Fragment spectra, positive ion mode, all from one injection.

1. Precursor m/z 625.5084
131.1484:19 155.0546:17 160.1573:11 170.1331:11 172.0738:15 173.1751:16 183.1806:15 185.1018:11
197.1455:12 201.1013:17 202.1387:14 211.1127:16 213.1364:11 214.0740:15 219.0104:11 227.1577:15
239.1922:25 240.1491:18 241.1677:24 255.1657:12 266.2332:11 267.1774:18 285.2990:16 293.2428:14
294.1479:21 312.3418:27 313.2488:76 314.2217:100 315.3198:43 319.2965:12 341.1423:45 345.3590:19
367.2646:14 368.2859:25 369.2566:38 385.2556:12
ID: Tentative composition C41H67O4+. The selected precursor is its M+2 isotope peak. Retention time: 42.4 min.

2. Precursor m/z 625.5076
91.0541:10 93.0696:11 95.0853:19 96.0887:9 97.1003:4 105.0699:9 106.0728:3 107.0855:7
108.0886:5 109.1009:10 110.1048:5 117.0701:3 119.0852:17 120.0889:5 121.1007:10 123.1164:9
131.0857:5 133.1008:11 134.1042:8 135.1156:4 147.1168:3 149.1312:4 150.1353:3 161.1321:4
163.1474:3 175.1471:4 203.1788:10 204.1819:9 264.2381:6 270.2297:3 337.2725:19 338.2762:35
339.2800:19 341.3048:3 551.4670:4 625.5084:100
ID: Fragments with one fitting formula: 163.1474 C12H19+, 161.1321 C12H17+, 147.1168 C11H15+, 133.1008 C10H13+, 131.0857 C10H11+, 123.1164 C9H15+, 121.1007 C9H13+, 119.0852 C9H11+, 117.0701 C9H9+, 109.1009 C8H13+, 107.0855 C8H11+, 105.0699 C8H9+, 97.1003 C7H13+, 95.0853 C7H11+, 93.0696 C7H9+, 91.0541 C7H7+. Commonly read as 91.0541 (benzyl or tropylium), though other structures fit. Retention time: 39.7 min.

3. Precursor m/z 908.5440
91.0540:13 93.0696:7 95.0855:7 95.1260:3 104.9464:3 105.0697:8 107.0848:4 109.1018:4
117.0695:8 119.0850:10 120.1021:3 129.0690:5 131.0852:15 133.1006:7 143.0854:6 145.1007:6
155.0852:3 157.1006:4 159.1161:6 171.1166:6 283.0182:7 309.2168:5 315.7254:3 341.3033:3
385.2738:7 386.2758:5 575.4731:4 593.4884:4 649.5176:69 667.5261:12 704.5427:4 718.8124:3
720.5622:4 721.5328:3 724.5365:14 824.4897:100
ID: Fragments with one fitting formula: 171.1166 C13H15+, 159.1161 C12H15+, 145.1007 C11H13+, 143.0854 C11H11+, 133.1006 C10H13+, 131.0852 C10H11+, 129.0690 C10H9+, 119.0850 C9H11+, 117.0695 C9H9+, 105.0697 C8H9+, 95.0855 C7H11+, 93.0696 C7H9+, 91.0540 C7H7+. Retention time: 41.7 min.

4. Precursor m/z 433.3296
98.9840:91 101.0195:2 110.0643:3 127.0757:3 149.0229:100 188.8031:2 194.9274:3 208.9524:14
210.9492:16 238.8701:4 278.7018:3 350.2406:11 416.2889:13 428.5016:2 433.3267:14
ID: Tentative composition C27H45O4+. Some main peaks are unassigned, so the spectrum may be mixed. Retention time: 39.9 min.

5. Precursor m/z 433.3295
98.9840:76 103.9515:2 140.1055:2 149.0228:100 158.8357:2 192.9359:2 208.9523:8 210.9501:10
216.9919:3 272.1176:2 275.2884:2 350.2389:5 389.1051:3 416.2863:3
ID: Tentative composition C27H45O4+. Retention time: 42.0 min.
Peak formulas, by exact mass: 149.0228 C8H5O3+
Chance of each structure for C27H44O4 [M+H]+: 2-O-decyl 1-O-nonyl benzene-1,2-dicarboxylate, CCCCCCCCCCOC(=O)c1ccccc1C(=O)OCCCCCCCCC 16%; not listed 84%

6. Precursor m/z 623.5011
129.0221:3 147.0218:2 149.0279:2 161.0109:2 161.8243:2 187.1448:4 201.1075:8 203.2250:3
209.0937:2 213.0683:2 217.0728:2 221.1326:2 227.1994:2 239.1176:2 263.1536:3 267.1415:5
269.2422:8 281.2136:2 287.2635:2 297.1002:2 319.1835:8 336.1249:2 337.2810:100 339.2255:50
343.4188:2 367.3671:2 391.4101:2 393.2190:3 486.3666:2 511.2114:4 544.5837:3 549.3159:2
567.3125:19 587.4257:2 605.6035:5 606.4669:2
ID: Ion formula C41H67O4+; adduct and structure open. This scan alone may not settle the call. Some main peaks are unassigned, so the spectrum may be mixed. Retention time: 41.4 min.

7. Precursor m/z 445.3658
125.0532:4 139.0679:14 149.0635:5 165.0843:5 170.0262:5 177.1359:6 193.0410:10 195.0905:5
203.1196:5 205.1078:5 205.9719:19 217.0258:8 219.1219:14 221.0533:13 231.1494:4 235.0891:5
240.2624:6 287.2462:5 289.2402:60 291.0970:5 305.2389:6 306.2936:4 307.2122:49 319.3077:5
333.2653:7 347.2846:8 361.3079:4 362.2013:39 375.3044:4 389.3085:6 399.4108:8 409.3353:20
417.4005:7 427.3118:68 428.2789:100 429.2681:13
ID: Tentative composition C29H49O3+. This scan alone may not settle the call. Some main peaks are unassigned, so the spectrum may be mixed. Retention time: 40.1 min.

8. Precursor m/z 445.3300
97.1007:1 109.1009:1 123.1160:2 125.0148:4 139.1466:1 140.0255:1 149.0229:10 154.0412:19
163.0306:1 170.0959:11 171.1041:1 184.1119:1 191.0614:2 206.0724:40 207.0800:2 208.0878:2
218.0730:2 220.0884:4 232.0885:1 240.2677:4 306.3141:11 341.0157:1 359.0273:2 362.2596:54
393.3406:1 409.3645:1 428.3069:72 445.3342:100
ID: Tentative formulas, best first: C28H46ClN2+, score 0.21. Fragments with one fitting formula: 170.0959 C12H12N+. Retention time: 41.1 min.

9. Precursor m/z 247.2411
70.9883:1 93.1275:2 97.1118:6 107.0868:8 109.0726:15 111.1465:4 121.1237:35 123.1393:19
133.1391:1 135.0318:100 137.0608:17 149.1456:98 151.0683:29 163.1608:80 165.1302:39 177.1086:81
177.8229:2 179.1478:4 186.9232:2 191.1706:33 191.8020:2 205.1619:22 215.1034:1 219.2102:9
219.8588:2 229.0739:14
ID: Ion formula C18H31+; adduct and structure open. This scan alone may not settle the call. Some main peaks are unassigned, so the spectrum may be mixed. Retention time: 42.1 min.

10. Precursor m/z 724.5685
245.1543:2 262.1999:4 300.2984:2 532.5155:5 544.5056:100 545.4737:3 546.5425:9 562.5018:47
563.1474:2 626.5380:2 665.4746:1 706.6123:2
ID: Tentatively the lipid HexCer 36:3;O2 (C42H77NO8, [M+H]+). This scan alone may not settle the call. Retention time: 41.1 min.
Peak formulas, by exact mass: 562.5018 C32H68NO6+; 262.1999 C13H28NO4+

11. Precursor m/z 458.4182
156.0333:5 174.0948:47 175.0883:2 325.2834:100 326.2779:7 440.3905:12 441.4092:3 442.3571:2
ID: Ion formula C27H56NO4+; adduct and structure open. This scan alone may not settle the call. Some main peaks are unassigned, so the spectrum may be mixed. Retention time: 41.3 min.

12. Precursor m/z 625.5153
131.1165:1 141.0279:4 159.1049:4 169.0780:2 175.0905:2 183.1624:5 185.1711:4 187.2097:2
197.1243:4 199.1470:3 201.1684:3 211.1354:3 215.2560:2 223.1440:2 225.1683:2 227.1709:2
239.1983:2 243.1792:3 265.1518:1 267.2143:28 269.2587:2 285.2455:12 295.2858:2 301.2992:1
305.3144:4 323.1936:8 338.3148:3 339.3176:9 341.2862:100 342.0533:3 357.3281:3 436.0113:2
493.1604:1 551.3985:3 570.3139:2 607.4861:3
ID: Ion formula C41H69O4+; adduct and structure open. This scan alone may not settle the call. Retention time: 40.9 min.

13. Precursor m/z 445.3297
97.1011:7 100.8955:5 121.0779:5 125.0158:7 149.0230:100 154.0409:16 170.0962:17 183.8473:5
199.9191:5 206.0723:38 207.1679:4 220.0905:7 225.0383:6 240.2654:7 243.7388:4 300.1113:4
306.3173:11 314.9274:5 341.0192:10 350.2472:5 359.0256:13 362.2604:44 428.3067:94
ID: Likely siloxane background ion. This scan alone may not settle the call. Retention time: 42.2 min.

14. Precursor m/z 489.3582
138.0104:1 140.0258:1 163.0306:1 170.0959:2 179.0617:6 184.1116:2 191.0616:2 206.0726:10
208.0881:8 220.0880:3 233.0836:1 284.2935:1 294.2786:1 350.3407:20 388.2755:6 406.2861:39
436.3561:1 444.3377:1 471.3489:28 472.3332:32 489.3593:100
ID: Tentative formulas, best first: C30H50ClN2O+, score 0.13. Mass differences fit NH3 to 472.3332, H2O to 471.3489. Retention time: 40.8 min.

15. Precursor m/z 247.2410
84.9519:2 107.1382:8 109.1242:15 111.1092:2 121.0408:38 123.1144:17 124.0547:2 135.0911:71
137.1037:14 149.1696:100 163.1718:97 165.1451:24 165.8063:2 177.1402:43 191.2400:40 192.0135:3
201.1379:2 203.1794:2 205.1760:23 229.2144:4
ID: Ion formula C18H31+; adduct and structure open. This scan alone may not settle the call. Some main peaks are unassigned, so the spectrum may be mixed. Retention time: 40.3 min.

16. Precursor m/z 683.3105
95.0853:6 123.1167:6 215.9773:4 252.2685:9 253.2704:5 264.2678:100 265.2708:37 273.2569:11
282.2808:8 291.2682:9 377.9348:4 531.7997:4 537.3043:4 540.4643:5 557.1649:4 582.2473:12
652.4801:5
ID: Fragments with one fitting formula: 123.1167 C9H15+, 95.0853 C7H11+. Retention time: 40.0 min.

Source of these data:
Sample origin: Mus musculus
Mass spectrometer: LTQ Orbitrap Velos
Study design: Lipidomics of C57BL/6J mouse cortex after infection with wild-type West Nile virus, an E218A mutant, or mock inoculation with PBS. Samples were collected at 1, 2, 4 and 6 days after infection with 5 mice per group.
Run details: strain: C57BL/6J; method: LC-MS/MS lipidomics, positive mode, C18 150 mm; time: 6 days; extract: MPLEx chloroform/methanol, lipid phase; treatment: wild-type West Nile virus; material: brain cortex
Dataset: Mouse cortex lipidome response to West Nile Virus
